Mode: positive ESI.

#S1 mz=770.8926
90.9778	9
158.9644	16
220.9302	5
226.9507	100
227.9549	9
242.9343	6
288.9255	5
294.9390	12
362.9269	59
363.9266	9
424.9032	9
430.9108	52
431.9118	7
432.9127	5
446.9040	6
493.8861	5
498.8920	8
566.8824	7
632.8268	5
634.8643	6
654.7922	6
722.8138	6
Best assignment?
Reads as salt cluster ion (C12H22O20P2Na8K+). tR 792 s.

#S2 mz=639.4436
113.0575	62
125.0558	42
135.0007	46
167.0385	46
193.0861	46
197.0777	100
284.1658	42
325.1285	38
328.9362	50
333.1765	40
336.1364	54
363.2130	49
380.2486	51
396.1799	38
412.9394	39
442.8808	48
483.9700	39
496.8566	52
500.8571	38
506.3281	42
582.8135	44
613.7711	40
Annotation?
Tentative composition C32H65NO9P+. What was isolated is the M+1 isotope of that ion. tR 408 s.

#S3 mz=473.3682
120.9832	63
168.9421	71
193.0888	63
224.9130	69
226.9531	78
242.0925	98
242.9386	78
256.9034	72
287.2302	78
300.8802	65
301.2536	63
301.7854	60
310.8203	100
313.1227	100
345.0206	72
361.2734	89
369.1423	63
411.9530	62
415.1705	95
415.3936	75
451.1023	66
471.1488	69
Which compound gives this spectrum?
Tentative composition C30H49O4+. This scan alone may not settle the call. tR 422 s.

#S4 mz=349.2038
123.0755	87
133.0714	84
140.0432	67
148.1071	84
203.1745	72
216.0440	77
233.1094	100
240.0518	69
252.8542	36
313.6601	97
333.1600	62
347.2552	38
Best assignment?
Tentatively 5f-ab-pinaca, CC(C)C(NC(=O)c1nn(CCCCCF)c2ccccc12)C(N)=O (C18H25FN4O2, [M+H]+). tR 708 s.

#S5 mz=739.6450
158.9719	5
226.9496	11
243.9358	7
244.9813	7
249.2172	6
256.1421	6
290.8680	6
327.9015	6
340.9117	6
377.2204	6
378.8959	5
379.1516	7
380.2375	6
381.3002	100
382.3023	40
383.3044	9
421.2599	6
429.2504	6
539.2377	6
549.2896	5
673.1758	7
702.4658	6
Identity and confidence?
Tentative composition C45H87O7+. tR 513 s.
Assigned peaks: 381.3002 = C23H41O4+

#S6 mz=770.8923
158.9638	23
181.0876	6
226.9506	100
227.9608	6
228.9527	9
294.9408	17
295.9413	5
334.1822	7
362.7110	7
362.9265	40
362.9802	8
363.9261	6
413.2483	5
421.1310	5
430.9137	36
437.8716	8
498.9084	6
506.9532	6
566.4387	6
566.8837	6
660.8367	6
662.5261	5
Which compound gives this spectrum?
Reads as salt cluster ion (C12H22O20P2Na8K+). tR 692 s.

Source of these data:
Organism: Acropora yongei
Acquired on: maXis
Method: C18 UPLC, positive ESI, maXis Q-TOF
Extract: 70% methanol
Material: coral tissue extract
Data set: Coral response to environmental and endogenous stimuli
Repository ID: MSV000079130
